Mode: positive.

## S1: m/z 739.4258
71.049 (42, C4H7O+), 85.028 (100, C4H5O2+), 85.065 (10, C5H9O+), 109.101 (9, C8H13+), 113.060 (8, C6H9O2+), 127.039 (8, C6H7O3+), 129.055 (44, C6H9O3+), 147.065 (16, C6H11O4+), 147.117 (10, C11H15+), 157.101 (18, C12H13+), 253.195 (58, C19H25+), 271.206 (20, C19H27O+), 579.316 (8, C31H47O10+ loss of C8H16O3), 721.415 (12, C39H61O12+ loss of H2O)
ID: Tentatively CC1OC(OC2C(OC3CCC4(C)C(=CCC5C4CCC4(C)C5CC5OC6(CCC(CO)CO6)C(C)C54)C3)OC(CO)C(O)C2O)C(O)C(O)C1O or a related isomer (C39H62O13, [M+H]+). Likely class: Steroids and steroid derivatives. Confidence 0.52. tR 303 s.

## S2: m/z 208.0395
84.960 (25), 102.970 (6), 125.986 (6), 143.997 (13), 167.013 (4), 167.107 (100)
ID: Likely calcium adduct ion: CaC7H10N3O2+. Confidence 0.53. tR 301 s.

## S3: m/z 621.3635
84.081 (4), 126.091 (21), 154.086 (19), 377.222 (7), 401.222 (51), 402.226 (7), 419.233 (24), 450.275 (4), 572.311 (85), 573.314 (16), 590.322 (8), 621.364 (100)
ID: Small ions: 154.086 C8H12NO2+, 126.091 C7H12NO+, 84.081 C5H10N+. tR 289 s.

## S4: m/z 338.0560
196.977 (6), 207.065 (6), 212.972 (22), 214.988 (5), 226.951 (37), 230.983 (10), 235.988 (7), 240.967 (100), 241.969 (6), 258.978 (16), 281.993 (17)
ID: Likely inorganic or metal-containing ion. Confidence 0.80. tR 292 s.

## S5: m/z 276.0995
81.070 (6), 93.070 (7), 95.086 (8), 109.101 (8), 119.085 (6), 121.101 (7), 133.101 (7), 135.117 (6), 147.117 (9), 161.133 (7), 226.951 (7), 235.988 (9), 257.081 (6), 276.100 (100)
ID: Ion formula probably C16H15NNaO2+. This ion alone may not settle the call. tR 303 s.

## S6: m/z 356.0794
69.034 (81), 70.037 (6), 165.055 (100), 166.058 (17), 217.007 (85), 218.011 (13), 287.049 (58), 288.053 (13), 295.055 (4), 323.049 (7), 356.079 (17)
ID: Likely metal adduct ion. Confidence 0.51. tR 294 s.

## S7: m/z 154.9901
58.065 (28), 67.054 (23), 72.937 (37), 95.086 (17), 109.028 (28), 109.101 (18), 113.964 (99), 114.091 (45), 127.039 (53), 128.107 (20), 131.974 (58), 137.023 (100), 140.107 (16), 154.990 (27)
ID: Likely iron adduct ion: FeC4H7N2O+. Confidence 0.93. tR 297 s.

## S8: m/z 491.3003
71.049 (100, C4H7O+), 71.086 (15, C5H11+), 83.086 (56, C6H11+), 111.080 (40, C7H11O+), 127.075 (23, C7H11O2+), 129.091 (39, C7H13O2+), 161.096 (20, C11H13O+), 189.091 (31, C12H13O2+), 189.127 (12, C13H17O+), 217.122 (22, C14H17O2+), 219.138 (29, C14H19O2+), 277.143 (23, C16H21O4+), 329.211 (18, C21H29O3+ loss of C7H14O4), 347.221 (96, C21H31O4+ loss of C7H12O3)
ID: Ion formula probably C28H43O7+. Confidence 0.81. tR 284 s.

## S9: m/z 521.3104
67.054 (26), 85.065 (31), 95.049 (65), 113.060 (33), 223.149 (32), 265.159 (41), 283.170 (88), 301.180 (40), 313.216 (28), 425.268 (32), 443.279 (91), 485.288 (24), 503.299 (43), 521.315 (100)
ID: Small ions: 113.060 C6H9O2+, 95.049 C6H7O+, 85.065 C5H9O+, 67.054 C5H7+. tR 291 s.

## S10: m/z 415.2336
58.065 (100, C3H8N+), 97.101 (42, C7H13+), 125.096 (49, C8H13O+), 171.149 (24, C9H19N2O+), 189.114 (38, C10H13N4+), 199.144 (21, C10H19N2O2+), 217.097 (16, C12H13N2O2+ loss of C10H18N2O2), 227.128 (21, C12H19O4+ loss of C10H12N4), 230.121 (21), 256.181 (23, C16H22N3+ loss of C6H9NO4), 302.150 (18, C16H20N3O3+ loss of C6H11NO), 312.171 (62, C18H22N3O2+ loss of C4H9NO2), 330.181 (16, C18H24N3O3+ loss of C4H7NO), 415.236 (55, C22H31N4O4+ precursor)
ID: Tentatively Tentoxin, CC(C)CC1NC(=O)C(C)N(C)C(=O)CNC(=O)C(=Cc2ccccc2)N(C)C1=O or a related isomer (C22H30N4O4, [M+H]+). Confidence 0.55. tR 286 s.
Candidates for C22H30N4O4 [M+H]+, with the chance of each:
  Tentoxin, CC(C)CC1NC(=O)C(C)N(C)C(=O)CNC(=O)C(=Cc2ccccc2)N(C)C1=O, p=55%
  CCC(C)C1NC(=O)C(C)N(C)C(=O)CNC(=O)C(=Cc2ccccc2)N(C)C1=O (in silico), p=3%
  CCCCC1NC(=O)C(C)N(C)C(=O)CNC(=O)C(=Cc2ccccc2)N(C)C1=O, p=3%
  other, p=39%

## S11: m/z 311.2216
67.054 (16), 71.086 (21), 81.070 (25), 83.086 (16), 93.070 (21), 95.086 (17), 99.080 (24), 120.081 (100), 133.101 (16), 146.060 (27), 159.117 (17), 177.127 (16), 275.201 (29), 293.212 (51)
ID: Neutral losses: H2O to 293.212, 2 H2O to 275.201. Small ions: 133.101 C10H13+, 120.081 C8H10N+, 99.080 C6H11O+, 95.086 C7H11+, 93.070 C7H9+, 83.086 C6H11+, 81.070 C6H9+, 71.086 C5H11+, 67.054 C5H7+. Often a marker: 120.081 (phenylalanine immonium); isomers are possible. tR 292 s.

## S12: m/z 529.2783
345.167 (40, C18H26NaO5+ loss of C10H16O3), 346.170 (4), 403.209 (9, C21H32NaO6+ loss of C7H10O2), 471.235 (82, C25H36NaO7+ loss of C3H6O), 472.239 (12), 529.277 (100, C28H42NaO8+ precursor)
ID: Likely formula C28H42O8 ([M+Na]+, ion C28H42NaO8+). Confidence 0.78. tR 281 s.

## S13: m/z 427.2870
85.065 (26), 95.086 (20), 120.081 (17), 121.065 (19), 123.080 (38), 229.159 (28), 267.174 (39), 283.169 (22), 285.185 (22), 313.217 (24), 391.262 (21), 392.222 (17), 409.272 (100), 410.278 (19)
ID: Small ions: 123.080 C8H11O+, 121.065 C8H9O+, 120.081 C8H10N+, 95.086 C7H11+, 85.065 C5H9O+. Often a marker: 120.081 (phenylalanine immonium); isomers are possible. tR 286 s.

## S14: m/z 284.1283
91.054 (24, C7H7+ benzyl/tropylium), 120.081 (100, C8H10N+ phenylalanine immonium), 121.084 (4), 166.086 (55, C9H12NO2+ loss of C8H6O), 177.055 (4, C10H9O3+ loss of C7H9N), 177.088 (32), 207.099 (5), 238.122 (8, C16H16NO+ loss of CH2O2)
ID: Likely O=C(Cc1ccccc1)NC(Cc1ccccc1)C(=O)O (C17H17NO3, [M+H]+). Likely class: Carboxylic acids and derivatives. Confidence 0.90. tR 283 s.
Candidates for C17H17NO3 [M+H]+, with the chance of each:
  O=C(Cc1ccccc1)NC(Cc1ccccc1)C(=O)O, p=90%
  other, p=10%

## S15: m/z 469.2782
69.070 (1, C5H9+), 81.070 (2, C6H9+), 93.070 (2, C7H9+), 95.086 (3, C7H11+), 107.086 (2, C8H11+), 109.101 (3, C8H13+), 121.101 (2), 133.101 (2, C10H13+), 267.174 (2), 353.229 (9, C18H34NaO5+ loss of C5H8O3), 409.256 (14, C21H38NaO6+ loss of C2H4O2), 410.261 (2), 451.330 (2), 469.278 (100, C23H42NaO8+ precursor)
ID: Ion formula probably C23H42NaO8+. Confidence 0.56. tR 294 s.

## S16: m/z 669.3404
177.088 (7), 207.099 (10), 217.081 (12, C7H10N6NaO+), 249.107 (9, C8H14N6NaO2+), 261.107 (13, C9H14N6NaO2+), 293.133 (100), 294.136 (7), 337.159 (52), 369.186 (18), 575.277 (10), 607.303 (49, C22H40N12NaO7+ loss of C2H6O2), 608.306 (9), 639.329 (29, C23H44N12NaO8+ loss of CH2O), 669.342 (11, C24H46N12NaO9+ precursor)
ID: Ion formula probably C24H46N12NaO9+. Confidence 0.68. tR 289 s.
Candidates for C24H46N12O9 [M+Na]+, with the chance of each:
  COCN(COC)c1nc(NCOCNc2nc(N(COC)COC)nc(N(COC)COC)n2)nc(N(COC)COC)n1, p=18%
  other, p=82%

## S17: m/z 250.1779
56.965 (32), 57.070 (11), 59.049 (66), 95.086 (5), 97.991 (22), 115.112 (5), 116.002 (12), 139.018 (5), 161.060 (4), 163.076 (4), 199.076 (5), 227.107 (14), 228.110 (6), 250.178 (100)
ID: Composition C13H25NNaO2+; not identified further. This ion alone may not settle the call. tR 292 s.

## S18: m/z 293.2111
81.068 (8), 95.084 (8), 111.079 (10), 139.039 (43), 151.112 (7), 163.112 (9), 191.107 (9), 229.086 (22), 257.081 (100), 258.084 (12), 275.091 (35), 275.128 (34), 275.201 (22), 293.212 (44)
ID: Composition C18H29O3+; not identified further. A better scan would help confirm this. Some main peaks are unassigned, so the spectrum may be mixed. tR 291 s.

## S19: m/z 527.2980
95.086 (1, C7H11+), 207.114 (2), 339.192 (1), 405.240 (3, C25H34NaO3+ loss of C4H10O4), 449.265 (1, C27H38NaO4+ loss of C2H6O3), 467.273 (1), 485.287 (22, C27H42NaO6+ loss of C2H2O), 486.290 (12), 487.298 (2), 509.288 (29, C29H42NaO6+ loss of H2O), 510.293 (5), 527.300 (100, C29H44NaO7+ precursor)
ID: Likely formula C29H44O7 ([M+Na]+, ion C29H44NaO7+). Confidence 0.82. tR 293 s.

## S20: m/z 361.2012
95.049 (35, C6H7O+), 95.086 (31, C7H11+), 123.044 (80, C7H7O2+), 147.117 (27, C11H15+), 177.088 (92), 178.092 (64), 203.143 (45, C14H19O+ loss of C7H10O4), 207.099 (38), 208.102 (38), 297.185 (42, C20H25O2+ loss of CH2O2 + H2O), 315.195 (40, C20H27O3+ loss of CH2O2), 325.180 (61, C21H25O3+ loss of 2 H2O), 343.190 (100, C21H27O4+ loss of H2O), 361.201 (48, C21H29O5+ precursor)
ID: Likely formula C21H28O5 ([M+H]+, ion C21H29O5+). Confidence 0.75. tR 280 s.

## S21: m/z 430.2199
131.086 (10, C10H11+), 133.028 (9, C8H5O2+), 182.079 (79, C7H13NNaO3+), 213.164 (6, C16H21+), 214.107 (20, C10H16NO4+), 231.138 (14, C15H19O2+ loss of C7H14NNaO4), 251.180 (8, C19H23+ loss of C3H10NNaO6), 253.195 (7, C19H25+ loss of C3H8NNaO6), 269.190 (10, C19H25O+ loss of C3H8NNaO5), 271.130 (11, C15H20NaO3+ loss of C7H13NO3), 271.206 (12, C19H27O+ loss of C3H6NNaO5), 411.289 (13), 412.286 (20), 430.220 (100, C22H33NNaO6+ precursor)
ID: Tentatively Berkedrimane B, CC(=O)NC(C(=O)OC1CCC(C)(C)C2CC=C3C(=O)OCC3(O)C12C)C(C)C or a related isomer (C22H33NO6, [M+Na]+). Confidence 0.56. tR 300 s.
Candidates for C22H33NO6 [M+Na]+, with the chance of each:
  Berkedrimane B, CC(=O)NC(C(=O)OC1CCC(C)(C)C2CC=C3C(=O)OCC3(O)C12C)C(C)C, p=20%
  Minioluteumide E, CC(=O)NC(C(=O)OC1CC2C(C)(C)CCC(O)C2(C)C2=C1C(=O)OC2)C(C)C, p=4%
  Minioluteumide D, CC(=O)NC(C(=O)OC1CCC(C)(C)C2CC(O)C3=C(COC3=O)C12C)C(C)C, p=3%
  other, p=73%

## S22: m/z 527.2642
95.086 (4, C7H11+), 97.065 (4, C6H9O+), 245.133 (8, C19H17+), 263.143 (21, C19H19O+), 264.151 (31, C19H20O+•), 265.156 (6), 281.154 (6, C19H21O2+), 291.174 (39, C21H23O+), 292.179 (4), 293.190 (6, C21H25O+), 483.272 (8), 485.287 (9), 509.292 (5), 527.267 (100, C30H39O8+ precursor)
ID: Ion formula probably C30H39O8+. This ion alone may not settle the call. Confidence 0.57. tR 296 s.

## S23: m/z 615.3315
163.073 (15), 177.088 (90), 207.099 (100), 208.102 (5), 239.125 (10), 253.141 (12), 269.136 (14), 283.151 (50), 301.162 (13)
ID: Unassigned. tR 299 s.

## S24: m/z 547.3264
81.070 (18, C6H9+), 85.028 (12, C4H5O2+), 95.086 (23, C7H11+), 107.086 (19, C8H11+), 109.101 (15, C8H13+), 121.101 (15), 133.101 (11, C10H13+), 135.117 (17, C10H15+), 147.117 (13, C11H15+), 349.252 (16, C25H33O+ loss of C6H14O7), 367.263 (37, C25H35O2+ loss of C6H12O6), 385.273 (100, C25H37O3+ loss of C6H10O5), 386.277 (14), 529.354 (16)
ID: Likely formula C31H46O8 ([M+H]+, ion C31H47O8+). Confidence 0.83. tR 295 s.

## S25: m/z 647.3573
163.073 (51, C6H7N6+), 165.088 (12, C6H9N6+), 177.088 (86, C7H9N6+), 178.093 (6), 195.099 (20, C7H11N6O+), 207.099 (100, C8H11N6O+), 208.102 (10), 225.110 (20, C8H13N6O2+), 239.125 (19, C9H15N6O2+), 253.141 (15, C10H17N6O2+), 269.136 (9, C10H17N6O3+), 283.151 (40, C11H19N6O3+), 301.162 (13, C11H21N6O4+), 521.268 (7, C19H37N8O9+ loss of C5H10N4)
ID: Ion formula probably C24H47N12O9+. Confidence 0.54. tR 291 s.
Candidates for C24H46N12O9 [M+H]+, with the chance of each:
  COCN(COC)c1nc(NCOCNc2nc(N(COC)COC)nc(N(COC)COC)n2)nc(N(COC)COC)n1, p=33%
  other, p=67%

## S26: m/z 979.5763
483.272 (56, C27H40NaO6+), 484.275 (9), 499.267 (7, C27H40NaO7+), 501.282 (100, C27H42NaO7+), 502.286 (14)
ID: Likely formula C27H42O7 ([2M+Na]+, ion C54H84NaO14+). This ion alone may not settle the call. Confidence 0.72. tR 290 s.

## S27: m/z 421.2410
95.086 (5, C7H11+), 177.088 (100, C7H9N6+), 178.093 (6), 207.099 (92, C8H11N6O+), 208.102 (6), 253.141 (7), 283.151 (41), 284.155 (5), 301.162 (10, C11H21N6O4+ loss of C5H12O3), 329.192 (6, C13H25N6O4+ loss of C3H8O3)
ID: Likely COCOCN(COC)c1nc(N(COC)COC)nc(N(COC)COC)n1 (C16H32N6O7, [M+H]+). Likely class: Organonitrogen compounds. Confidence 0.74. tR 282 s.
Candidates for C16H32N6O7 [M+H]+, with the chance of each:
  COCOCN(COC)c1nc(N(COC)COC)nc(N(COC)COC)n1, p=74%
  other, p=26%

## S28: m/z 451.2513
177.088 (100, C7H9N6+), 178.093 (5), 207.099 (95, C8H11N6O+), 208.103 (5), 253.141 (14), 283.151 (56), 284.154 (4), 301.162 (9, C11H21N6O4+ loss of C6H14O4), 329.193 (7, C13H25N6O4+ loss of C4H10O4), 359.204 (5, C14H27N6O5+ loss of C3H8O3), 377.214 (5, C14H29N6O6+ loss of C3H6O2)
ID: Ion formula probably C17H35N6O8+. Confidence 0.57. tR 280 s.
Candidates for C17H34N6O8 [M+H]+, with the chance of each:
  COCOCN(COC)c1nc(N(COC)COC)nc(N(COC)COCOC)n1, p=16%
  other, p=84%

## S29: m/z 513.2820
70.065 (2), 95.086 (1, C7H11+), 113.096 (1, C7H13O+), 317.136 (3, C16H22NaO5+ loss of C12H20O2), 387.214 (30, C21H32NaO5+ loss of C7H10O2), 388.218 (4), 405.254 (2), 443.204 (1, C23H32NaO7+ loss of C5H10), 465.275 (5), 466.278 (3), 513.283 (100, C28H42NaO7+ precursor)
ID: Likely formula C28H42O7 ([M+Na]+, ion C28H42NaO7+). Confidence 0.76. tR 284 s.

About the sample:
Organism or sample type: Alternaria
Mass spectrometer: Q Exactive
Preparation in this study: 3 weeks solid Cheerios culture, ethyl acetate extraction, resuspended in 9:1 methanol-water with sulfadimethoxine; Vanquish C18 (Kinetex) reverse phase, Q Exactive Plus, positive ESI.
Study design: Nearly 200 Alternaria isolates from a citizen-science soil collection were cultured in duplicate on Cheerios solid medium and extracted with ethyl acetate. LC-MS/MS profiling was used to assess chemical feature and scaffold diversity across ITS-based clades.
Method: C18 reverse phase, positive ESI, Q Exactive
Extract: ethyl acetate
Material: fungal culture extract
Time: 3 weeks
Title: Chemical and Genetic Fungal Diversity
Accession: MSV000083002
